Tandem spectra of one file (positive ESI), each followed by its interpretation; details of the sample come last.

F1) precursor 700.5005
125.096: 100
97.101: 73 <C7H13+>
95.086: 69 <C7H11+>
81.070: 63 <C6H9+>
189.113: 60 <C9H17O4+>
227.128: 59 <C12H19O4+>
109.101: 58 <C8H13+>
107.086: 49 <C8H11+>
93.070: 47 <C7H9+>
121.101: 45
79.055: 36 <C6H7+>
83.086: 31 <C6H11+>
369.229: 29 <C20H33O6+>
151.112: 27 <C10H15O+>
Assignment: Tentative composition C38H70NO10+. Retention 440 s.

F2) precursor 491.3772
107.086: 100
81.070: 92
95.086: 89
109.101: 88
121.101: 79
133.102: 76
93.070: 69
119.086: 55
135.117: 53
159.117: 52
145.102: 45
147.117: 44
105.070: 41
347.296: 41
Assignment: Ranked ion formulas (unconfirmed): C29H52N2O2P+ (score 0.55, explains 100%). If right, neutral C29H51N2O2P, [M+H]+. Small ions: 159.117 C12H15+, 135.117 C10H15+, 119.086 C9H11+, 109.101 C8H13+, 107.086 C8H11+, 105.070 C8H9+, 95.086 C7H11+, 93.070 C7H9+, 81.070 C6H9+. Retention 427 s.

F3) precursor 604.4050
125.096: 100
227.128: 78 <C12H19O4+>
97.101: 65 <C7H13+>
399.275: 46 <C22H39O6+>
189.113: 41 <C9H17O4+>
217.144: 39 <C11H21O4+>
443.265: 39 <C23H39O8+>
569.369: 38 <C31H53O9+>
371.244: 35 <C20H35O6+>
109.101: 28 <C8H13+>
107.086: 28 <C8H11+>
135.081: 23
153.092: 21 <C9H13O2+>
127.112: 21 <C8H15O+>
Assignment: Ion C31H58NO10+, likely [M+NH4]+ of C31H54O10; structure open. Retention 433 s.

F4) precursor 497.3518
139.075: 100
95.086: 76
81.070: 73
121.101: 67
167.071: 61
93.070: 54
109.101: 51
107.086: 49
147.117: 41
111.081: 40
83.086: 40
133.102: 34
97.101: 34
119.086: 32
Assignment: Ranked ion formulas (unconfirmed): C25H53O7S+ (score 0.10, explains 100%). Small ions: 119.086 C9H11+, 111.081 C7H11O+, 109.101 C8H13+, 107.086 C8H11+, 97.101 C7H13+, 95.086 C7H11+, 93.070 C7H9+, 83.086 C6H11+, 81.070 C6H9+. Retention 438 s.

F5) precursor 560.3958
447.326: 100 <C31H43O2+>
95.086: 28 <C7H11+>
525.373: 28
203.180: 25 <C15H23+>
183.117: 24 <C14H15+>
185.133: 23 <C14H17+>
269.139: 22 <C14H21O5+>
560.402: 19 <C33H54NO6+ (precursor)>
147.117: 18
189.164: 18 <C14H21+>
121.102: 17
107.086: 16 <C8H11+>
167.107: 16 <C10H15O2+>
149.096: 16
Assignment: Tentative composition C33H54NO6+. Retention 442 s.

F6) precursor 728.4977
227.128: 100 <C12H19O4+>
125.096: 73
97.101: 57 <C7H13+>
189.113: 55 <C9H17O4+>
107.086: 44 <C8H11+>
81.070: 41 <C6H9+>
95.086: 41 <C7H11+>
523.363: 32 <C30H51O7+>
109.101: 31 <C8H13+>
93.070: 29 <C7H9+>
397.224: 25 <C21H33O7+>
121.101: 24
83.086: 22 <C6H11+>
279.232: 21 <C18H31O2+>
Assignment: Tentative composition C39H70NO11+. Retention 434 s.

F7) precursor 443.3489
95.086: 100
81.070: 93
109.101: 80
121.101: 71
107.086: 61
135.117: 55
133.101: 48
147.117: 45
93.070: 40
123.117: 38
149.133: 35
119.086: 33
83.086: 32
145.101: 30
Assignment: Small ions: 149.133 C11H17+, 135.117 C10H15+, 123.117 C9H15+, 119.086 C9H11+, 109.101 C8H13+, 107.086 C8H11+, 95.086 C7H11+, 93.070 C7H9+, 83.086 C6H11+, 81.070 C6H9+. Retention 441 s.

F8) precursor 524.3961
279.232: 100 <C18H31O2+>
233.227: 58 <C17H29+>
99.044: 44 <C5H7O2+>
95.086: 43 <C7H11+>
121.101: 42
133.101: 40
297.244: 38 <C18H33O3+>
81.070: 35 <C6H9+>
93.070: 33 <C7H9+>
135.117: 32 <C10H15+>
107.086: 31 <C8H11+>
109.102: 28 <C8H13+>
261.222: 27 <C18H29O+>
193.122: 26 <C12H17O2+>
Assignment: Tentative composition C30H54NO6+. This scan alone may not settle the call. Retention 439 s.

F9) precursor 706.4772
125.096: 100
427.270: 83 <C23H39O7+>
97.101: 67 <C7H13+>
109.101: 62 <C8H13+>
227.128: 57 <C12H19O4+>
183.138: 48 <C11H19O2+>
107.086: 47 <C8H11+>
217.144: 47 <C11H21O4+>
597.363: 41
381.229: 40 <C21H33O6+>
189.113: 38 <C9H17O4+>
135.081: 35
153.092: 31 <C9H13O2+>
443.265: 28 <C23H39O8+>
Assignment: Ion C36H68NO12+, likely [M+NH4]+ of C36H64O12; structure open. Retention 432 s.

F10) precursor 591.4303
411.363: 100 <C29H47O+>
81.070: 12 <C6H9+>
429.373: 5 <C29H49O2+>
95.086: 3
157.101: 3
133.102: 2
109.101: 2
107.086: 2
107.049: 2
135.117: 2
121.102: 2
Assignment: Tentatively CCC(CCC(C)C1CCC2C3C(=O)C=C4CC(OC5OC(CO)C(O)C(O)C5O)CCC4(C)C3CCC12C)C(C)C or a related isomer (C35H58O7, [M+H]+). Class: Steroids and steroid derivatives. Retention 430 s.
Candidates for C35H58O7 [M+H]+, with the chance of each: CCC(CCC(C)C1CCC2C3C(=O)C=C4CC(OC5OC(CO)C(O)C(O)C5O)CCC4(C)C3CCC12C)C(C)C (66%); other (34%)

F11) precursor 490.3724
285.243: 100 <C17H33O3+>
227.128: 87 <C12H19O4+>
189.112: 68 <C9H17O4+>
125.096: 67
245.139: 67 <C12H21O5+>
97.101: 50 <C7H13+>
455.337: 36 <C26H47O6+>
95.086: 30 <C7H11+>
107.086: 21 <C8H11+>
109.101: 21 <C8H13+>
81.070: 20 <C6H9+>
83.086: 15 <C6H11+>
171.102: 14 <C9H15O3+>
93.070: 12 <C7H9+>
Assignment: Tentative composition C26H52NO7+. Retention 431 s.

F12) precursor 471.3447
471.347: 100 <C30H47O4+ (precursor)>
161.133: 20 <C12H17+>
191.180: 14 <C14H23+>
95.086: 11 <C7H11+>
147.117: 11
81.070: 9 <C6H9+>
109.101: 8 <C8H13+>
107.086: 8 <C8H11+>
133.102: 8
121.102: 8
97.065: 8 <C6H9O+>
135.117: 8 <C10H15+>
93.070: 7 <C7H9+>
453.338: 7 <C30H45O3+>
Assignment: Ion C30H47O4+, likely [M+H]+ of C30H46O4; structure open. Retention 436 s.

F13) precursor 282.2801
282.280: 100 <C18H36NO+ (precursor)>
97.101: 60 <C7H13+>
83.086: 52 <C6H11+>
247.242: 37 <C18H31+>
81.070: 35 <C6H9+>
95.086: 34 <C7H11+>
265.253: 31 <C18H33O+>
135.117: 29 <C10H15+>
111.117: 27 <C8H15+>
121.101: 25
149.133: 24 <C11H17+>
109.102: 20 <C8H13+>
114.092: 20 <C6H12NO+>
93.070: 19 <C7H9+>
Assignment: A weak lead: FA 18:1 amide, C18H35NO, [M+H]+. Retention 433 s.

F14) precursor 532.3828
139.075: 100 <C8H11O2+>
313.274: 66 <C19H37O3+>
167.070: 52 <C9H11O3+>
497.347: 41 <C28H49O7+>
241.107: 31 <C12H17O5+>
95.086: 20 <C7H11+>
93.070: 18 <C7H9+>
81.070: 14 <C6H9+>
111.080: 14 <C7H11O+>
259.118: 13 <C12H19O6+>
109.101: 11 <C8H13+>
121.065: 9 <C8H9O+>
83.086: 9 <C6H11+>
147.117: 8
Assignment: Tentative composition C28H54NO8+. Retention 439 s.

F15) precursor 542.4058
209.118: 100 <C12H17O3+>
507.369: 53 <C30H51O6+>
81.070: 52 <C6H9+>
167.107: 49 <C10H15O2+>
109.101: 42 <C8H13+>
93.070: 35 <C7H9+>
191.107: 29 <C12H15O2+>
121.101: 27
149.096: 26
95.086: 25 <C7H11+>
101.060: 23 <C5H9O2+>
107.086: 22 <C8H11+>
163.112: 21 <C11H15O+>
119.086: 19 <C9H11+>
Assignment: Tentative composition C30H56NO7+. Another ion of the same compound would help confirm this. Retention 436 s.

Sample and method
Acquired on: Q Exactive
Run details: run type: blank
Dataset: Homechem LCMS data
